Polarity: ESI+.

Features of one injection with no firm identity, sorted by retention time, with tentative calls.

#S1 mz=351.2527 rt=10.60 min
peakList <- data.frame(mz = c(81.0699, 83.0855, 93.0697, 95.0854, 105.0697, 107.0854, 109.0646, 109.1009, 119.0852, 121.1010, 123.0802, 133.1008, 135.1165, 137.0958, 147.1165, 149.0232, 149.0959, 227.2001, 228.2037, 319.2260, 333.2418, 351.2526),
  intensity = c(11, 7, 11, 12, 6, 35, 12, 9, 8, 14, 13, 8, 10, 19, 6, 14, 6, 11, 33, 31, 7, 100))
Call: Likely formula C21H34O4 ([M+H]+, ion C21H35O4+). (p = 0.85).
Peak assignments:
  81.0699 C6H9+
  83.0855 C6H11+
  93.0697 C7H9+
  95.0854 C7H11+
  105.0697 C8H9+
  107.0854 C8H11+
  109.0646 C7H9O+
  109.1009 C8H13+
  119.0852 C9H11+
  123.0802 C8H11O+
  135.1165 C10H15+
  137.0958 C9H13O+
  147.1165 C11H15+
  149.0232 C8H5O3+
  149.0959 C10H13O+
  227.2001 C14H27O2+
  319.2260 C20H31O3+ loss of CH4O
  333.2418 C21H33O3+ loss of H2O
  351.2526 C21H35O4+ precursor

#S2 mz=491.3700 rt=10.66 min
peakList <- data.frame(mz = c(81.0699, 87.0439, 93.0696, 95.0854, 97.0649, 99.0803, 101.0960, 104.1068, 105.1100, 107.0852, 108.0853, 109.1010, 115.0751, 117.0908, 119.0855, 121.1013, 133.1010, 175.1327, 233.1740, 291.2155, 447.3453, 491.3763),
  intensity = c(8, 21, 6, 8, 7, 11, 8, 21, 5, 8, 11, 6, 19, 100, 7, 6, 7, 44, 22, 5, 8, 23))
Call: By mass alone: 119.0855 C9H11+, 117.0908 C6H13O2+, 115.0751 C6H11O2+, 109.1010 C8H13+, 107.0852 C8H11+, 104.1068 C5H14NO+, 101.0960 C6H13O+, 99.0803 C6H11O+, 97.0649 C6H9O+, 95.0854 C7H11+, 93.0696 C7H9+, 87.0439 C4H7O2+, 81.0699 C6H9+. Commonly read as 104.1068 (choline), though other structures fit. Formula: undetermined. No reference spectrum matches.

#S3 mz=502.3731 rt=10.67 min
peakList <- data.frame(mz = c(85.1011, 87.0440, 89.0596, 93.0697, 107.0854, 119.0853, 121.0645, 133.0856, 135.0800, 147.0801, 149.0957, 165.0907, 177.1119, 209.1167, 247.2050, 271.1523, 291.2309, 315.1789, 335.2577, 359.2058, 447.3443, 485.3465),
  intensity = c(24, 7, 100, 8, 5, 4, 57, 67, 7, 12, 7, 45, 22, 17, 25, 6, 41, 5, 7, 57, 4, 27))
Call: [M+NH4]+ of C27H48O7; a weak lead is CCCCCCCCCc1ccc(OCCOCCOCCOCCOCCOCCO)cc1 or something close to it. (p = 0.51).
Peak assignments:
  85.1011 C6H13+
  87.0440 C4H7O2+
  93.0697 C7H9+
  107.0854 C8H11+
  119.0853 C9H11+
  121.0645 C8H9O+
  135.0800 C9H11O+
  147.0801 C10H11O+
  149.0957 C10H13O+
  165.0907 C10H13O2+
  209.1167 C12H17O3+
  247.2050 C17H27O+
  315.1789 C16H27O6+
  359.2058 C18H31O7+
  485.3465 C27H49O7+ loss of NH3
Possible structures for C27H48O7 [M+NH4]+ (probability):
  21% CCCCCCC(C)(C)c1ccc(OCCOCCOCCOCCOCCOCCO)cc1
  14% CCCCCCCCCc1ccc(OCCOCCOCCOCCOCCOCCO)cc1
  65% something else

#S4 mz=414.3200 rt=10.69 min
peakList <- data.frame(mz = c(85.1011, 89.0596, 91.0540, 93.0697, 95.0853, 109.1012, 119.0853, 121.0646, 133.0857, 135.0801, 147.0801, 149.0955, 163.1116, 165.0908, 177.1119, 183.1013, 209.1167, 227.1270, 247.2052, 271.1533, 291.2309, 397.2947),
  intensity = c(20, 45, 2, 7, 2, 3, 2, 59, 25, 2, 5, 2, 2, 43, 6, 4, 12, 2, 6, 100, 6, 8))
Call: Likely formula C23H40O5 ([M+NH4]+, ion C23H44NO5+). (p = 1.00).
Peak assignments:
  85.1011 C6H13+
  93.0697 C7H9+
  121.0646 C8H9O+
  147.0801 C10H11O+
  165.0908 C10H13O2+
  183.1013 C10H15O3+
  209.1167 C12H17O3+
  271.1533 C14H23O5+
  397.2947 C23H41O5+ loss of NH3
Possible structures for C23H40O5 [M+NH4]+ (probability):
  30% CCCCCCC(C)(C)c1ccc(OCCOCCOCCOCCO)cc1
  70% something else

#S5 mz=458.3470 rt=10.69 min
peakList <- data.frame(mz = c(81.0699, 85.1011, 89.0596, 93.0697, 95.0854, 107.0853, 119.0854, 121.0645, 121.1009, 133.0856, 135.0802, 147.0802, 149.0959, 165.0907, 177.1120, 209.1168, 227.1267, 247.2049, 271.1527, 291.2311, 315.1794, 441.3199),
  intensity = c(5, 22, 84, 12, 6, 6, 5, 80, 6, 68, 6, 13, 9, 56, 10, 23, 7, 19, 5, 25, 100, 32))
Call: [M+NH4]+ of C25H44O6; a weak lead is CCCCCCCCCc1ccc(OCCOCCOCCOCCOCCO)cc1 or something close to it. (p = 0.51).
Peak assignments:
  81.0699 C6H9+
  85.1011 C6H13+
  93.0697 C7H9+
  95.0854 C7H11+
  107.0853 C8H11+
  119.0854 C9H11+
  121.0645 C8H9O+
  135.0802 C9H11O+
  147.0802 C10H11O+
  149.0959 C10H13O+
  165.0907 C10H13O2+
  209.1168 C12H17O3+
  227.1267 C12H19O4+
  247.2049 C17H27O+
  271.1527 C14H23O5+
  315.1794 C16H27O6+
  441.3199 C25H45O6+ loss of NH3
Possible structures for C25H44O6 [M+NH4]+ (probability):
  28% CCCCCCC(C)(C)c1ccc(OCCOCCOCCOCCOCCO)cc1
  14% CCCCCCCCCc1ccc(OCCOCCOCCOCCOCCO)cc1
  58% something else

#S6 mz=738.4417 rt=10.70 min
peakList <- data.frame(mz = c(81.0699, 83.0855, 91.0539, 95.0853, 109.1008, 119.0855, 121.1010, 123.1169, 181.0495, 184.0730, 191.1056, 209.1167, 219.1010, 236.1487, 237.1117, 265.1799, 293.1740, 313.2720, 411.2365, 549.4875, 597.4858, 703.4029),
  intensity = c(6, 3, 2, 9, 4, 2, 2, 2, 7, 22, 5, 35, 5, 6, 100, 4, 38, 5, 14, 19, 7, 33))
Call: Losses from the precursor: H2O + NH3 to 703.4029. Tentative formulas, best first: C39H64NO12+ (score 0.70, explains 90%). Assuming C39H64NO12+: main product ions: 703.4029 C39H59O11+, 411.2365 C22H35O7+, 293.1740 C17H25O4+, 265.1799 C16H25O3+, 237.1117 C13H17O4+, 236.1487 C10H22NO5+, 219.1010 C13H15O3+, 209.1167 C12H17O3+, 191.1056 C12H15O2+, 181.0495 C9H9O4+, 109.1008 C8H13+, 95.0853 C7H11+, 81.0699 C6H9+. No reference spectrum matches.

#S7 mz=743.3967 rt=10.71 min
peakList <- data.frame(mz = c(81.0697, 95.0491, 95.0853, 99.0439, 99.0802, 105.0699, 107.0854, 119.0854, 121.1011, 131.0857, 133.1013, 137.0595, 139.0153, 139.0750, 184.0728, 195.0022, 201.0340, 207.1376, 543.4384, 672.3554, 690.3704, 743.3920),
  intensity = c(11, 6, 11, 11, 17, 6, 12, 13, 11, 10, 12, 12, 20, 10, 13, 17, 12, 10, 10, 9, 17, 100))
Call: By mass alone: 131.0857 C10H11+, 119.0854 C9H11+, 107.0854 C8H11+, 105.0699 C8H9+, 99.0802 C6H11O+, 99.0439 C5H7O2+, 95.0853 C7H11+, 95.0491 C6H7O+, 81.0697 C6H9+. Formula: undetermined. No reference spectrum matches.

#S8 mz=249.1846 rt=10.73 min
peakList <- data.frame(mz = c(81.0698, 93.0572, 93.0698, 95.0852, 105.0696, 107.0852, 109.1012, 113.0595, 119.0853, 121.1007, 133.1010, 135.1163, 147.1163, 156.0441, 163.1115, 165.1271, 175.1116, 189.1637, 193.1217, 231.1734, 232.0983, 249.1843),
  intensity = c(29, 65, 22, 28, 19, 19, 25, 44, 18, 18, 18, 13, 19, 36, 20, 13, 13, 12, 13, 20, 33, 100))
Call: Ion formula C16H25O2+; adduct and structure open. (p = 1.00).
Peak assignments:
  81.0698 C6H9+
  93.0698 C7H9+
  95.0852 C7H11+
  105.0696 C8H9+
  107.0852 C8H11+
  109.1012 C8H13+
  113.0595 C6H9O2+
  119.0853 C9H11+
  135.1163 C10H15+
  147.1163 C11H15+
  163.1115 C11H15O+ loss of C5H10O
  165.1271 C11H17O+ loss of C5H8O
  175.1116 C12H15O+ loss of C4H10O
  189.1637 C14H21+ loss of C2H4O2
  193.1217 C12H17O2+ loss of C4H8
  231.1734 C16H23O+ loss of H2O
  249.1843 C16H25O2+ precursor

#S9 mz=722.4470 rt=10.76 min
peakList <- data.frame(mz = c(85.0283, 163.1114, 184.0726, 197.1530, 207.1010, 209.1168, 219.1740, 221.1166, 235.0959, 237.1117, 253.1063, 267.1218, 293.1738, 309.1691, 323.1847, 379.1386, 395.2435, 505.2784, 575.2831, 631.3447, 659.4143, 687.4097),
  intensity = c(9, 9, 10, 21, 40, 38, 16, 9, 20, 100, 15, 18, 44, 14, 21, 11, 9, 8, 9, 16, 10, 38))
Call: Likely formula C39H60O11 ([M+NH4]+, ion C39H64NO11+). (p = 0.82).
Peak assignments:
  85.0283 C4H5O2+
  163.1114 C11H15O+
  197.1530 C12H21O2+
  207.1010 C12H15O3+
  209.1168 C12H17O3+
  219.1740 C15H23O+
  221.1166 C13H17O3+
  235.0959 C13H15O4+
  237.1117 C13H17O4+
  253.1063 C13H17O5+
  267.1218 C14H19O5+
  293.1738 C17H25O4+
  309.1691 C17H25O5+
  323.1847 C18H27O5+
  379.1386 C19H23O8+
  395.2435 C22H35O6+
  505.2784 C28H41O8+
  659.4143 C38H59O9+ loss of CH5NO2
  687.4097 C39H59O10+ loss of H2O + NH3

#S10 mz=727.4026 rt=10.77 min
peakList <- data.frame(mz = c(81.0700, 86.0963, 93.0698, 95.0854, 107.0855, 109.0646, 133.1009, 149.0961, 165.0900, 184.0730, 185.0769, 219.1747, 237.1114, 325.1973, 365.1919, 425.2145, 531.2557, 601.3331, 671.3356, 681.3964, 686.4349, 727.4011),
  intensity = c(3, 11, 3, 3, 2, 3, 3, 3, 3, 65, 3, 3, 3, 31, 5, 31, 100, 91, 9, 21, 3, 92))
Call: Losses from the precursor: CH2O2 to 681.3964. By mass alone: 86.0963 C5H12N+. Formula: undetermined. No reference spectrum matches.

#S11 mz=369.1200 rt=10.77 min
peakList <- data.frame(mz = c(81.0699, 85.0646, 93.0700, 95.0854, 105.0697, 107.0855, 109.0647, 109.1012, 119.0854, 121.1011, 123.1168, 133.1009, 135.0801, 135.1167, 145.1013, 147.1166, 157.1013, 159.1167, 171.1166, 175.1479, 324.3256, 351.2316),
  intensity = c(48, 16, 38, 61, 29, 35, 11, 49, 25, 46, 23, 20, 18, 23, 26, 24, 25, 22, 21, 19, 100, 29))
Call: By mass alone: 171.1166 C13H15+, 159.1167 C12H15+, 157.1013 C12H13+, 147.1166 C11H15+, 135.1167 C10H15+, 135.0801 C9H11O+, 123.1168 C9H15+, 119.0854 C9H11+, 109.1012 C8H13+, 109.0647 C7H9O+, 107.0855 C8H11+, 105.0697 C8H9+, 95.0854 C7H11+, 93.0700 C7H9+, 85.0646 C5H9O+, 81.0699 C6H9+. Formula: undetermined. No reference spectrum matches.

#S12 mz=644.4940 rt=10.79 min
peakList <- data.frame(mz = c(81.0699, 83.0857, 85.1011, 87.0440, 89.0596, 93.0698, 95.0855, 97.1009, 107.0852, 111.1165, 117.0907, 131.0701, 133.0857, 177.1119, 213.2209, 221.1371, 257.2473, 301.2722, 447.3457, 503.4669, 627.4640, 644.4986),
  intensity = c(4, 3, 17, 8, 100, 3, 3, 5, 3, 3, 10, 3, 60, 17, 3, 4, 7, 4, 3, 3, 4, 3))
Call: [M+NH4]+ of C32H66O11; a weak lead is CCCCCCCCCCCCOCCOCCOCCOCCOCCOCCOCCOCCOCCOCCO or something close to it. (p = 0.66).
Peak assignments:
  81.0699 C6H9+
  85.1011 C6H13+
  87.0440 C4H7O2+
  89.0596 C4H9O2+
  97.1009 C7H13+
  117.0907 C6H13O2+
  177.1119 C8H17O4+
  257.2473 C16H33O2+
  301.2722 C18H37O3+
  644.4986 C32H70NO11+ precursor
Possible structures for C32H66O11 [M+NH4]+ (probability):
  66% CCCCCCCCCCCCOCCOCCOCCOCCOCCOCCOCCOCCOCCOCCO
  3% CC(C)CC(C)CC(CC(C)C)OCCOCCOCCOCCOCCOCCOCCOCCOCCOCCO
  31% something else

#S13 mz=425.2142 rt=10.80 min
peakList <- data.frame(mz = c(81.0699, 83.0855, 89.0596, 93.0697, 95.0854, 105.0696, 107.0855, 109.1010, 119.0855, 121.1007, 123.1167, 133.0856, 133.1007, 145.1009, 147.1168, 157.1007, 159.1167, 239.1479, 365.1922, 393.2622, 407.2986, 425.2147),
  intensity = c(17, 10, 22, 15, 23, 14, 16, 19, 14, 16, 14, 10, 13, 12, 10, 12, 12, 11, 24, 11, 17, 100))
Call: Tentative composition C20H34NaO8+. This scan alone may not settle the call. (p = 0.80).
Peak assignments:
  81.0699 C6H9+
  83.0855 C6H11+
  89.0596 C4H9O2+
  93.0697 C7H9+
  95.0854 C7H11+
  105.0696 C8H9+
  107.0855 C8H11+
  109.1010 C8H13+
  119.0855 C9H11+
  123.1167 C9H15+
  147.1168 C11H15+
  157.1007 C12H13+
  159.1167 C12H15+
  239.1479 C10H23O6+
  365.1922 C18H30NaO6+ loss of C2H4O2
  425.2147 C20H34NaO8+ precursor

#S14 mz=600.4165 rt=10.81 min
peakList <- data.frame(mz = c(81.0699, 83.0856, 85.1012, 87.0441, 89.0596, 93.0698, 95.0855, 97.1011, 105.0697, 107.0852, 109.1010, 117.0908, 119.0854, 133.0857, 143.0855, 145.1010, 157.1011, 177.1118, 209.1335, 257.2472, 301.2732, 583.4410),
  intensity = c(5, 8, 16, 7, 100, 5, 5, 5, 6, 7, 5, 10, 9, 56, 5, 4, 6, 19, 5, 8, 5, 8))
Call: By mass alone: 157.1011 C12H13+, 119.0854 C9H11+, 117.0908 C6H13O2+, 109.1010 C8H13+, 107.0852 C8H11+, 105.0697 C8H9+, 89.0596 C4H9O2+, 87.0441 C4H7O2+, 85.1012 C6H13+, 83.0856 C6H11+. Commonly read as 89.0596 (polyethylene glycol unit), though other structures fit. Formula: undetermined. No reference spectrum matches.

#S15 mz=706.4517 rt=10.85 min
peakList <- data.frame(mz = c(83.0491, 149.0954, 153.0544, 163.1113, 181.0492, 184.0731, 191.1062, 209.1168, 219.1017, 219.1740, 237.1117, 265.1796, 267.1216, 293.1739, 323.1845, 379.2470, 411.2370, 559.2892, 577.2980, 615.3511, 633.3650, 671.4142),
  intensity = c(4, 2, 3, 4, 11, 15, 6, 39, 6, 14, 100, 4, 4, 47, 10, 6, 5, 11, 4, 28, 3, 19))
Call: Tentative composition C39H64NO10+. (p = 0.61).
Peak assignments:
  83.0491 C5H7O+
  181.0492 C9H9O4+
  184.0731 C9H12O4+•
  191.1062 C12H15O2+
  209.1168 C12H17O3+
  219.1017 C13H15O3+
  219.1740 C15H23O+
  237.1117 C13H17O4+
  265.1796 C16H25O3+
  293.1739 C17H25O4+
  323.1845 C18H27O5+
  379.2470 C22H35O5+
  411.2370 C22H35O7+
  671.4142 C39H59O9+ loss of H2O + NH3

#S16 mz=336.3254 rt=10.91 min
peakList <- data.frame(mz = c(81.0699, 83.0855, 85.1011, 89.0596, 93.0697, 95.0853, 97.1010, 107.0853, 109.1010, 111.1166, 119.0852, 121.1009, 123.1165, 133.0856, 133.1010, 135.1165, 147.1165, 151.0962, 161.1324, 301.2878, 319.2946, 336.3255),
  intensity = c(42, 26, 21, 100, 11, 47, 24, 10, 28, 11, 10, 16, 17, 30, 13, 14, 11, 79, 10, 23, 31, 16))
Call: Tentative composition C22H42NO+. (p = 0.87).
Peak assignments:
  81.0699 C6H9+
  83.0855 C6H11+
  85.1011 C6H13+
  93.0697 C7H9+
  95.0853 C7H11+
  97.1010 C7H13+
  107.0853 C8H11+
  109.1010 C8H13+
  111.1166 C8H15+
  119.0852 C9H11+
  123.1165 C9H15+
  135.1165 C10H15+
  147.1165 C11H15+
  161.1324 C12H17+
  301.2878 C22H37+ loss of H2O + NH3
  336.3255 C22H42NO+ precursor

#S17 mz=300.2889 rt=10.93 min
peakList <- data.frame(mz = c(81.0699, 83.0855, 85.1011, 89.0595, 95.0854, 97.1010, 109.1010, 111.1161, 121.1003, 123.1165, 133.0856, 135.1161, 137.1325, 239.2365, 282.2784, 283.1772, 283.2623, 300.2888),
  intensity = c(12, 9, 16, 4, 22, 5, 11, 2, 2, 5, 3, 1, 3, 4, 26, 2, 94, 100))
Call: Likely Palmitoylethanolamide, CCCCCCCCCCCCCCCC(=O)NCCO or a close isomer (C18H37NO2, [M+H]+). (p = 0.76).
Peak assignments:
  81.0699 C6H9+
  83.0855 C6H11+
  85.1011 C6H13+
  95.0854 C7H11+
  97.1010 C7H13+
  109.1010 C8H13+
  123.1165 C9H15+
  239.2365 C16H31O+ loss of C2H7NO
  282.2784 C18H36NO+ loss of H2O
  283.2623 C18H35O2+ loss of NH3
  300.2888 C18H38NO2+ precursor
Possible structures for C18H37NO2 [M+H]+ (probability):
  76% Palmitoylethanolamide, CCCCCCCCCCCCCCCC(=O)NCCO
  4% 2-aminoethyl hexadecanoate, CCCCCCCCCCCCCCCC(=O)OCCN
  20% something else

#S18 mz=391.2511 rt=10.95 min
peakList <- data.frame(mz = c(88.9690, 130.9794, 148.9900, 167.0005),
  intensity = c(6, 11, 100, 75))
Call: Likely formula C20H38O5S ([M+H]+, ion C20H39O5S+). (p = 0.88).
Peak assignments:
  88.9690 C2HO2S+
  130.9794 C4H3O3S+
  148.9900 C4H5O4S+
  167.0005 C4H7O5S+
Possible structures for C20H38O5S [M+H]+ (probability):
  13% CCCCC(CC)COC(=O)CS(=O)CC(=O)OCC(CC)CCCC (in silico)
  4% bis(2-ethylhexyl) 2-hydroxysulfanylbutanedioate, CCCCC(CC)COC(=O)CC(SO)C(=O)OCC(CC)CCCC
  83% something else

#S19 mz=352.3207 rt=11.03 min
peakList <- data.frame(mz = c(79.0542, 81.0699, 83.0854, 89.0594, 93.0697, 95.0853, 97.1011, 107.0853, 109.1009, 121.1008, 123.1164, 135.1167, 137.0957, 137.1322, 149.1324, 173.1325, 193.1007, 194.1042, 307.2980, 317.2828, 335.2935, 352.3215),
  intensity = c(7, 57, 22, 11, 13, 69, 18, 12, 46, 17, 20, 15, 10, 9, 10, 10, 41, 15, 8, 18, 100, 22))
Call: Likely formula C22H38O2 ([M+NH4]+, ion C22H42NO2+). (p = 0.75).
Peak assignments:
  79.0542 C6H7+
  81.0699 C6H9+
  83.0854 C6H11+
  93.0697 C7H9+
  95.0853 C7H11+
  97.1011 C7H13+
  107.0853 C8H11+
  109.1009 C8H13+
  123.1164 C9H15+
  135.1167 C10H15+
  137.0957 C9H13O+
  137.1322 C10H17+
  149.1324 C11H17+
  173.1325 C13H17+
  307.2980 C21H39O+ loss of CH3NO
  317.2828 C22H37O+ loss of H2O + NH3
  335.2935 C22H39O2+ loss of NH3
  352.3215 C22H42NO2+ precursor

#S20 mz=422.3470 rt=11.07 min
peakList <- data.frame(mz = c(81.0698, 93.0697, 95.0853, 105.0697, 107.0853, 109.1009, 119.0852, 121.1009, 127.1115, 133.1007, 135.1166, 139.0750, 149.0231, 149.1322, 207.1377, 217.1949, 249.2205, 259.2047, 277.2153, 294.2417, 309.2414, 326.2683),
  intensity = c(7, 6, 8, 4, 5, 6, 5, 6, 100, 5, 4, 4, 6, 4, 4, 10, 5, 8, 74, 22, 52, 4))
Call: Tentative composition C22H48NO6+. This scan alone may not settle the call. (p = 0.79).
Peak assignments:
  81.0698 C6H9+
  93.0697 C7H9+
  95.0853 C7H11+
  105.0697 C8H9+
  107.0853 C8H11+
  109.1009 C8H13+
  119.0852 C9H11+
  127.1115 C8H15O+
  135.1166 C10H15+
  139.0750 C8H11O2+
  207.1377 C13H19O2+
  217.1949 C16H25+
  309.2414 C19H33O3+
Possible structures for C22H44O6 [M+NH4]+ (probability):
  17% 2-[2-[2-(2-dodecoxyethoxy)ethoxy]ethoxy]ethyl acetate, CCCCCCCCCCCCOCCOCCOCCOCCOC(C)=O
  10% methyl 3-[2-[2-(2-dodecoxyethoxy)ethoxy]ethoxy]propanoate, CCCCCCCCCCCCOCCOCCOCCOCCC(=O)OC
  73% something else

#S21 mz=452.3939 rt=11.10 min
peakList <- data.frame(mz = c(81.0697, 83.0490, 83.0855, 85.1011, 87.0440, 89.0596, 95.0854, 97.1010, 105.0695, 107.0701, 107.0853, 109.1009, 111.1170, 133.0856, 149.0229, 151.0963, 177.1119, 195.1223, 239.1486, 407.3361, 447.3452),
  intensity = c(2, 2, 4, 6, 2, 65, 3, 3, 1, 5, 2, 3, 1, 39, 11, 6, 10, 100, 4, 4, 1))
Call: Likely formula C24H50O6 ([M+NH4]+, ion C24H54NO6+). (p = 0.88).
Peak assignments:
  83.0855 C6H11+
  85.1011 C6H13+
  107.0701 C4H11O3+
  151.0963 C6H15O4+
  195.1223 C8H19O5+
  407.3361 C22H47O6+ loss of C2H7N
Possible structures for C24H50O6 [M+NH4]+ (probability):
  10% CCCCCCCCCCCCCCOCCOCCOCCOCCOCCO
  90% something else

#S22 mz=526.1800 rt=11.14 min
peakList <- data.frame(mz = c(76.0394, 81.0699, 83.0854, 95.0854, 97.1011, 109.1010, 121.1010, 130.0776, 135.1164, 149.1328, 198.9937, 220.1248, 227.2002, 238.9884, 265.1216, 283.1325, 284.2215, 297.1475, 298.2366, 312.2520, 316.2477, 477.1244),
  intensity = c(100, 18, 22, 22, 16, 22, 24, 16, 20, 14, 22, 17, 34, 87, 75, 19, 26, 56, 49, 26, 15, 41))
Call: By mass alone: 149.1328 C11H17+, 135.1164 C10H15+, 109.1010 C8H13+, 97.1011 C7H13+, 95.0854 C7H11+, 83.0854 C6H11+, 81.0699 C6H9+, 76.0394 C2H6NO2+. Formula: undetermined. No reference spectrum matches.
